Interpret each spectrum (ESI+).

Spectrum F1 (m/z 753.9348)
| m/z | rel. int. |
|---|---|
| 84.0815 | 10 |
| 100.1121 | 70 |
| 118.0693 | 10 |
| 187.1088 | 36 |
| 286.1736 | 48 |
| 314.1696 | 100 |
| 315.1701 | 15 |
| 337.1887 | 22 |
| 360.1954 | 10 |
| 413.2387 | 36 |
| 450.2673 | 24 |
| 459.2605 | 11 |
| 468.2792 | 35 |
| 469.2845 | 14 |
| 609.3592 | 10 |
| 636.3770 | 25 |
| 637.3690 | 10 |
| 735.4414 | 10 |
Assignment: Small ions: 100.1121 C6H14N+, 84.0815 C5H10N+. Elutes at 307 s.

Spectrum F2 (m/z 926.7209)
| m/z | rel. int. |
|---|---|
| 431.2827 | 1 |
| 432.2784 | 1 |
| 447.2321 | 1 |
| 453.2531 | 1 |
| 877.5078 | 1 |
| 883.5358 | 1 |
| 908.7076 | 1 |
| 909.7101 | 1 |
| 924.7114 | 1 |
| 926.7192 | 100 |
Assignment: Best ion formula, uncertain: C60H96NO6+. Estimated probability 0.77. Elutes at 310 s.
Peak formulas, by exact mass: 926.7192 precursor; 909.7101 C60H95NO5+•; 908.7076 C60H94NO5+ (loss of H2O); 453.2531 C35H33+; 447.2321 C32H31O2+; 432.2784 C33H36+•

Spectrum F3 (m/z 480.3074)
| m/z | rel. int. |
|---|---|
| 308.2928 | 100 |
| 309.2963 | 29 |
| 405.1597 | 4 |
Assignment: C23H47NO7P+; most likely C23H46NO7P as [M+H]+. No structure assigned. Class: Glycerophospholipids. Estimated probability 0.74. Elutes at 386 s.
Chance of each structure for C23H46NO7P [M+H]+: 0.76 GP-NAE 18:1, CCCCCCCCC=CCCCCCCCC(=O)NCCOP(=O)(O)OCC(O)CO; 0.07 CCCCCCCCCCCCCCCC=CC(=O)C(CN)OP(=O)(O)OCC(O)CO; 0.17 something else
Peak formulas, by exact mass: 308.2928 C20H38NO+

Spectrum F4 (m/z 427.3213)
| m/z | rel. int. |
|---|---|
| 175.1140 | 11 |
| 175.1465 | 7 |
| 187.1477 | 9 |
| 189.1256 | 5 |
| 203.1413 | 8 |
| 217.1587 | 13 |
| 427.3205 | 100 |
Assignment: Best ion formula, uncertain: C28H43O3+. Estimated probability 0.72. Elutes at 391 s.
Peak formulas, by exact mass: 427.3205 precursor; 217.1587 C15H21O+; 203.1413 C14H19O+; 189.1256 C13H17O+; 187.1477 C14H19+; 175.1465 C13H19+

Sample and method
Organism: Mus musculus
MS platform: maXis
Extract: 50% methanol
Latitude and longitude as deposited: 34.15 N, 118.14 W
Method: C18 UHPLC maXis positive
Genotype: ChAT-Cre
Treatment: control (no stimulation)
Time: post-injection day 5
Material: fecal pellet
Title: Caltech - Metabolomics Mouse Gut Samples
